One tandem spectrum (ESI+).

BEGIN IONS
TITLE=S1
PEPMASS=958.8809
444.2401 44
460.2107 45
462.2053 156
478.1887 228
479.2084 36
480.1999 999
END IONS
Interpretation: Best ion formula, uncertain: C61H116NO6+. It comes off at 445 s.

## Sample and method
Species: Fungi
Acquired on: amaZon X
Preparation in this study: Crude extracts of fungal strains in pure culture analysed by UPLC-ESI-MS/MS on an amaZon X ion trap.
Material: crude extract of pure fungal culture
Setting: root endosphere isolate
Method: UPLC-ESI-MS/MS, amaZon X
Project: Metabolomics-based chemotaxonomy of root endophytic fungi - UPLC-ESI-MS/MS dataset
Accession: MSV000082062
